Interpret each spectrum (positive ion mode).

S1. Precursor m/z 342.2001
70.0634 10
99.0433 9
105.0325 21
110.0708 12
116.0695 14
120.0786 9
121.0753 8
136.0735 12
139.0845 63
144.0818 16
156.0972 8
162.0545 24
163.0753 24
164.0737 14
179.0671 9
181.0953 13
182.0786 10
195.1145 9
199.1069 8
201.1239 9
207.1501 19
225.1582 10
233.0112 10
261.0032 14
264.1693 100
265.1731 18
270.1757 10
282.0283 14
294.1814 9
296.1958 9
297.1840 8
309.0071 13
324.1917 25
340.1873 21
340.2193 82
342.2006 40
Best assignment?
Precursor loses H2O to 324.1917. Fragments with one fitting formula: 116.0695 C5H10NO2+, 70.0634 C4H8N+. Formula: undetermined. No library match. RT = 1.6 min

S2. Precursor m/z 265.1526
70.0648 6 C4H8N+
84.0808 5 C5H10N+
96.0443 5 C5H6NO+
103.0522 13 C3H7N2O2+
110.0706 7
112.1101 9
118.0654 7 C8H8N+
119.0717 7 C5H11O3+
120.0804 100 C8H10N+
121.0835 8
123.0433 31 C7H7O2+
133.0755 4 C8H9N2+
135.0896 8
138.1002 4
146.0594 6 C9H8NO+
147.0912 5 C9H11N2+
149.1059 6 C9H13N2+
161.1065 7 C10H13N2+
162.0569 5 C9H8NO2+
163.0922 6
163.1231 7 C10H15N2+
174.0613 6
175.0865 5 C10H11N2O+
177.0548 4 C10H9O3+
189.1357 4
204.0934 4
205.1344 4 C12H17N2O+
220.1310 16
221.1299 11 C12H17N2O2+
221.1647 5 C13H21N2O+
222.1093 10
249.1577 4
263.1421 7
Annotation?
Likely formula C14H20N2O3 ([M+H]+, ion C14H21N2O3+). A better scan would help confirm this. Confidence 0.82. RT = 1.5 min

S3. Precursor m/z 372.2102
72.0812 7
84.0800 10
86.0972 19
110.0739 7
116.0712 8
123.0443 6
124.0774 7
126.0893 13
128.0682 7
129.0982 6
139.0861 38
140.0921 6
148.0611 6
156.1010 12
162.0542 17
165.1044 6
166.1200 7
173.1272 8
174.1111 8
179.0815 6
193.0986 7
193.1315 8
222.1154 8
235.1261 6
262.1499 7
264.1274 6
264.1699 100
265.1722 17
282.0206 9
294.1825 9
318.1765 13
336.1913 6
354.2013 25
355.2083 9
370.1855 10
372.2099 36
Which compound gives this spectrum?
Precursor loses H2O to 354.2013, 3 H2O to 318.1765. Fragments with one fitting formula: 116.0712 C5H10NO2+, 86.0972 C5H12N+, 84.0800 C5H10N+, 72.0812 C4H10N+. Formula: undetermined. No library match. RT = 1.5 min

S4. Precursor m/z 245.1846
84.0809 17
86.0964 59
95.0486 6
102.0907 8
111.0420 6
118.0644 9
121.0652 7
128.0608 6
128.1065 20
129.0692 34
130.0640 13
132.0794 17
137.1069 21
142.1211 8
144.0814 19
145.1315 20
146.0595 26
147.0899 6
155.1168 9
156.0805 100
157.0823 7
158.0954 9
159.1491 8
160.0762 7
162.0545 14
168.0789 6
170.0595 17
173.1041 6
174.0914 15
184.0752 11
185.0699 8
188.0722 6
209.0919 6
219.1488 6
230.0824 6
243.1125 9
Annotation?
Fragments with one fitting formula: 86.0964 C5H12N+, 84.0809 C5H10N+. Formula: undetermined. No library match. RT = 1.4 min

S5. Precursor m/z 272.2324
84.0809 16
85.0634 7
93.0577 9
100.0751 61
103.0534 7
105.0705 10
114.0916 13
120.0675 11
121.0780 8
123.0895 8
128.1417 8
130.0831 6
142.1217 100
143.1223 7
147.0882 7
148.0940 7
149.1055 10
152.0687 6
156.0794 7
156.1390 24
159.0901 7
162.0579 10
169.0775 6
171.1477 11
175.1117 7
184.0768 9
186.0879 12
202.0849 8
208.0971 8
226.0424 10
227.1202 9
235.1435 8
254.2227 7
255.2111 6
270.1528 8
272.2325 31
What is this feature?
Candidate ion formulas, none certain: C14H30N3O2+ 0.66. The first would be C14H29N3O2 as [M+H]+. Assuming C14H30N3O2+: assigned ions: 254.2227 C14H28N3O+, 171.1477 C9H19N2O+, 156.1390 C9H18NO+, 142.1217 C8H16NO+, 121.0780 C7H9N2+, 114.0916 C6H12NO+, 105.0705 C8H9+, 103.0534 C8H7+, 100.0751 C5H10NO+, 84.0809 C5H10N+. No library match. RT = 1.4 min

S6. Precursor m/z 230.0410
70.0662 13
81.0718 6
84.0780 6
86.0980 9
91.0514 9
95.0504 11 C6H7O+
105.0327 63
118.0644 15
121.0646 14 C8H9O+
130.0615 18 C7H9NNa+
138.1027 10
142.0649 7
143.0728 45
144.0413 7 C7H7NNaO+
144.0794 56
145.0798 9
146.0591 13
149.0596 65 C9H9O2+
150.0611 9
154.0623 13
156.0786 14
157.0836 6
158.0956 100
159.0985 20
162.0554 15 C9H8NO2+
168.0784 37
169.0836 10
170.0606 9
172.0723 7
182.1197 6
186.1059 8
188.0721 7
210.0415 6
212.0342 6 C10H7NNaO3+
228.0512 7
228.0852 7
What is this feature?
Tentative composition C10H9NNaO4+. This ion alone may not settle the call. Confidence 0.54. RT = 1.6 min

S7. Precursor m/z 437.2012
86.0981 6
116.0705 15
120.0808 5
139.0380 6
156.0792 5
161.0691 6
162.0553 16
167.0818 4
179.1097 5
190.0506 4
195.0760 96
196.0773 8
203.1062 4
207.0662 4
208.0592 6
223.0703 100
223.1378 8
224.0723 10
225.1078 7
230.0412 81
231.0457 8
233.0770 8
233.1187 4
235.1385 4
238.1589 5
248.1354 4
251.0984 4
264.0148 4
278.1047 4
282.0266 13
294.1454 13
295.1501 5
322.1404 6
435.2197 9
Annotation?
Fragments with one fitting formula: 116.0705 C5H10NO2+, 86.0981 C5H12N+. Formula: undetermined. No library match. RT = 1.5 min

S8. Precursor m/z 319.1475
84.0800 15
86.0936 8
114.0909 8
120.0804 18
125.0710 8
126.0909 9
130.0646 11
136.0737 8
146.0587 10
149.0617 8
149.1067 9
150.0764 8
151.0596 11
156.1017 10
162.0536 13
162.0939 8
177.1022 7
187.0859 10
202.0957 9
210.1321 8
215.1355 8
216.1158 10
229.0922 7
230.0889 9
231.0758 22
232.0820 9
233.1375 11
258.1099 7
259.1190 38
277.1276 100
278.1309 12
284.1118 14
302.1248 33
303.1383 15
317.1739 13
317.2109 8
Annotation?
Precursor loses H2O + NH3 to 284.1118. Fragments with one fitting formula: 84.0800 C5H10N+. Candidate ion formulas, none certain: C13H23N2O7+ 0.23. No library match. RT = 1.5 min

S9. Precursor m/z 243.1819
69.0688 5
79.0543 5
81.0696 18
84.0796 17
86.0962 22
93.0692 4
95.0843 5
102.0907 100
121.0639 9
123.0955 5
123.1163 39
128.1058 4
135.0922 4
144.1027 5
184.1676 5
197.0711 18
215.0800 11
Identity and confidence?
Fragments with one fitting formula: 86.0962 C5H12N+, 84.0796 C5H10N+, 69.0688 C5H9+. Candidate ion formulas, none certain: C11H23N4O2+ 0.21. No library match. RT = 1.6 min

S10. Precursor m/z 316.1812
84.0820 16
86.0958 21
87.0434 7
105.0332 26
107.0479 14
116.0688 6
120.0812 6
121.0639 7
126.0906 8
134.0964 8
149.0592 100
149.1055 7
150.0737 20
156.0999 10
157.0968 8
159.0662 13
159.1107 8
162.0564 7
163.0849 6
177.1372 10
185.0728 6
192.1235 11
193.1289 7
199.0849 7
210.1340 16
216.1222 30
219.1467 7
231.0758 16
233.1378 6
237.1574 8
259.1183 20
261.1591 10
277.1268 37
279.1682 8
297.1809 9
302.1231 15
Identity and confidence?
Fragments with one fitting formula: 87.0434 C4H7O2+, 86.0958 C5H12N+, 84.0820 C5H10N+. Formula: undetermined. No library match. RT = 1.5 min

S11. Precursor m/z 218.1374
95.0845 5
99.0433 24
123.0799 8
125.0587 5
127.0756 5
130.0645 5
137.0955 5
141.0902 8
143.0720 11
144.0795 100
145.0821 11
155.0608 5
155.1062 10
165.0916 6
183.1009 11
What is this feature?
Ion formula C10H20NO4+; adduct and structure open. RT = 1.4 min

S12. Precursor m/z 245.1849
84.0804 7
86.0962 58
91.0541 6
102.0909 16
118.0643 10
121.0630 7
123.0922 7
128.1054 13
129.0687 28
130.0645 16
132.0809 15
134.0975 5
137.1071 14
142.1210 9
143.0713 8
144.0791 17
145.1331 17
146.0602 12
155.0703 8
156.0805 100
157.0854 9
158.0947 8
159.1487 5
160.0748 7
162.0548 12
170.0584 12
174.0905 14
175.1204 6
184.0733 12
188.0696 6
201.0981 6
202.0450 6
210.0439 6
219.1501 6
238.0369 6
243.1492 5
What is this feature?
Fragments with one fitting formula: 86.0962 C5H12N+, 84.0804 C5H10N+. Formula: undetermined. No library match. RT = 1.4 min

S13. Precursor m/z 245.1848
79.0528 9 C6H7+
81.0701 16 C6H9+
84.0787 25
86.0958 78 C5H12N+
91.0543 9 C7H7+
102.0902 100 C5H12NO+
103.0951 13
121.0640 19 C8H9O+
123.0890 10
123.1165 35 C9H15+
128.0650 8
128.1057 15 C7H14NO+
129.0699 26 C10H9+
130.0641 15 C9H8N+
130.0850 8 C6H12NO2+
132.0812 11 C9H10N+
135.0899 9
144.0778 11
144.1009 8 C7H14NO2+
146.0599 15
156.0799 42
158.0611 11
160.0768 8
162.0552 37
168.0790 13
170.0585 23
172.0966 8 C8H14NO3+
185.1083 8
187.0932 9
197.0710 23
210.0436 10
215.0828 24
219.1213 9
228.0988 8
238.0354 8
243.1507 12
Best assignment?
Likely formula C12H24N2O3 ([M+H]+, ion C12H25N2O3+). A better scan would help confirm this. Confidence 0.80. RT = 1.6 min.
Structure candidates for C12H24N2O3 [M+H]+, most likely first: Isoleucylisoleucine, CCC(C)C(N)C(=O)NC(C(=O)O)C(C)CC: 0.08; H-Leu-Ile-OH, CCC(C)C(NC(=O)C(N)CC(C)C)C(=O)O: 0.03; something else: 0.89

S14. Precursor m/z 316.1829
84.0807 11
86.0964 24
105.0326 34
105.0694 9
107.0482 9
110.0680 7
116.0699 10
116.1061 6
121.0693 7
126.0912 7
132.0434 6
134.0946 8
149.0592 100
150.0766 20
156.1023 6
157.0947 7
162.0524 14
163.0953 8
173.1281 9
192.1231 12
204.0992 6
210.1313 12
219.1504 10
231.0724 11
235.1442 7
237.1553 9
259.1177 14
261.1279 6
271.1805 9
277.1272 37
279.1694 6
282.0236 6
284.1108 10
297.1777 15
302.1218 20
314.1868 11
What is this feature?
Fragments with one fitting formula: 116.0699 C5H10NO2+, 86.0964 C5H12N+, 84.0807 C5H10N+. Formula: undetermined. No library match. RT = 1.6 min

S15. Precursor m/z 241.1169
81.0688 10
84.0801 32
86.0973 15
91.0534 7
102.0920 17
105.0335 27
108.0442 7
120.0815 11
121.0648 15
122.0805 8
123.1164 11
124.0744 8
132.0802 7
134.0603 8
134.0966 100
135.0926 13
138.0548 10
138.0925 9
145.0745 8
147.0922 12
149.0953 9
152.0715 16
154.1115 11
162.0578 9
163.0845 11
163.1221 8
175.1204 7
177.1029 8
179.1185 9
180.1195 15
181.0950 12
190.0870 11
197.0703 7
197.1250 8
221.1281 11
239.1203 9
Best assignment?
Precursor loses C2H4O2 to 181.0950. Fragments with one fitting formula: 122.0805 C4H12NO3+, 86.0973 C5H12N+, 84.0801 C5H10N+. Candidate ion formulas, none certain: C11H17N2O4+ 0.09. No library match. RT = 1.5 min

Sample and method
Species: Homo sapiens
Acquired on: impact
Method: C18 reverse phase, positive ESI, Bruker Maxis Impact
Clinical group: healthy
Material: feces
Extract: methanol-water (1:1)
Data set: SEED Grants - - Fecal
Repository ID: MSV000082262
